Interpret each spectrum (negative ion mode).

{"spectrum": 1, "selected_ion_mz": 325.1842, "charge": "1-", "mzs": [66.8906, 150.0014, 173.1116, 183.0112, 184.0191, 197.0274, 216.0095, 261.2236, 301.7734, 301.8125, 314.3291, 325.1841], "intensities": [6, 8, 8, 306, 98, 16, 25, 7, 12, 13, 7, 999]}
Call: [M-H]- of C18H30O3S; a weak lead is 4-dodecan-6-ylbenzenesulfonic acid, CCCCCCC(CCCCC)c1ccc(S(=O)(=O)O)cc1 or something close to it. Likely class: Benzene and substituted derivatives. Retention time: 1.1 min. Energy setting: 40.
Possible structures for C18H30O3S [M-H]- (probability): 4-dodecan-3-ylbenzenesulfonic acid, CCCCCCCCCC(CC)c1ccc(S(=O)(=O)O)cc1: 30% | 4-dodecan-2-ylbenzenesulfonic acid, CCCCCCCCCCC(C)c1ccc(S(=O)(=O)O)cc1: 9% | 4-dodecan-6-ylbenzenesulfonic acid, CCCCCCC(CCCCC)c1ccc(S(=O)(=O)O)cc1: 3% | 4-(4,6,8-trimethylnonan-3-yl)benzenesulfonic acid, CCC(c1ccc(S(=O)(=O)O)cc1)C(C)CC(C)CC(C)C: 3% | not listed: 55%
Annotated peaks: 183.0112 C8H7O3S- | 184.0191 C8H8O3S-• | 197.0274 C9H9O3S- | 325.1841 C18H29O3S- (precursor)

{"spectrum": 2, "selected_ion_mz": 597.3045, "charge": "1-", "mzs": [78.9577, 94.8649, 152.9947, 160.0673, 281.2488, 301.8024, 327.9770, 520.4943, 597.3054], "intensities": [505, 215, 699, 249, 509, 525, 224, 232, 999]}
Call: Likely the lipid LPI 18:1 (C27H51O12P, [M-H]-). Retention time: 1.1 min. Energy setting: 40.

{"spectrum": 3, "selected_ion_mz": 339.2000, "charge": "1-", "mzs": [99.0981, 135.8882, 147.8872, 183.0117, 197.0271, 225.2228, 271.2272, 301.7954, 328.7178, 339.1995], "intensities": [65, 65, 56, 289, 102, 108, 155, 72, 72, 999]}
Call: Best ion formula, uncertain: C19H31O3S-. This scan alone may not settle the call. Retention time: 1.1 min. Energy setting: 40.
Possible structures for C19H32O3S [M-H]- (probability): 4-tridecan-3-ylbenzenesulfonic acid, CCCCCCCCCCC(CC)c1ccc(S(=O)(=O)O)cc1: 8% | 4-tridecan-6-ylbenzenesulfonic acid, CCCCCCCC(CCCCC)c1ccc(S(=O)(=O)O)cc1: 3% | 4-tridecylbenzenesulfonic acid, CCCCCCCCCCCCCc1ccc(S(=O)(=O)O)cc1: 3% | not listed: 86%
Annotated peaks: 183.0117 C8H7O3S- | 197.0271 C9H9O3S- | 225.2228 C15H29O- | 339.1995 C19H31O3S- (precursor)

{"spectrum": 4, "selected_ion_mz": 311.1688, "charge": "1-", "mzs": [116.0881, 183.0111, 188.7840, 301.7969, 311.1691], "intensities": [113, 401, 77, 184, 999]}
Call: Best ion formula, uncertain: C17H27O3S-. Retention time: 1.1 min. Energy setting: 40.
Possible structures for C17H28O3S [M-H]- (probability): C11-LAS, CCCCCCC(CCCC)c1ccc(S(=O)(=O)O)cc1: 30% | 4-undecan-3-ylbenzenesulfonic acid, CCCCCCCCC(CC)c1ccc(S(=O)(=O)O)cc1: 5% | 4-undecylbenzenesulfonic acid, CCCCCCCCCCCc1ccc(S(=O)(=O)O)cc1: 3% | not listed: 62%
Annotated peaks: 183.0111 C8H7O3S- | 311.1691 C17H27O3S- (precursor)

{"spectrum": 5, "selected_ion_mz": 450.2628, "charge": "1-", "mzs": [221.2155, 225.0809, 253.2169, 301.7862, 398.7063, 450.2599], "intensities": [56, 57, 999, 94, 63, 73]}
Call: Likely the lipid LPE 16:1 (C21H42NO7P, [M-H]-). Retention time: 1.1 min. Energy setting: 40.
Annotated peaks: 253.2169 C16H29O2- | 450.2599 C21H41NO7P- (precursor)

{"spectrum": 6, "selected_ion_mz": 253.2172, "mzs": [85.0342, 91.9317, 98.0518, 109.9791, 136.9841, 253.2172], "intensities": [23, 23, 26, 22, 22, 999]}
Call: Best ion formula, uncertain: C16H29O2-. This scan alone may not settle the call. Retention time: 1.1 min. Energy setting: 40.

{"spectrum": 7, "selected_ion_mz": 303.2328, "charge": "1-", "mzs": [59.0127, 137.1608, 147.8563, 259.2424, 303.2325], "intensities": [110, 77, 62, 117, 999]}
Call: C20H31O2-; most likely C20H32O2 as [M-H]-. No structure assigned. Retention time: 1.1 min. Energy setting: 40.

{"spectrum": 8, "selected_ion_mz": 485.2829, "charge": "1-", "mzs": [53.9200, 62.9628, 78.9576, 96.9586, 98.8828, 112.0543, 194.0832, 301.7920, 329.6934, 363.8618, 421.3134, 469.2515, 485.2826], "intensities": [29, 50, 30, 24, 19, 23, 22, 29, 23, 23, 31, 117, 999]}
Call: Best ion formula, uncertain: C29H42O4P-. This scan alone may not settle the call. Retention time: 1.1 min. Energy setting: 40.

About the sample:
Organism or sample type: Homo sapiens; Rickettsia parkeri
MS platform: Thermo Q Exactive HF hybrid Orbitrap
Study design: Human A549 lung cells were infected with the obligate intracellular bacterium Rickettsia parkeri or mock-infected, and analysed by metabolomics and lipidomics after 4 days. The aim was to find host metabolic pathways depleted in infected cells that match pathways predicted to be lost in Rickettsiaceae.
Treatment: Rickettsia parkeri infection
Time: 4 days
Material: A549 cells
Strain: A549
Project: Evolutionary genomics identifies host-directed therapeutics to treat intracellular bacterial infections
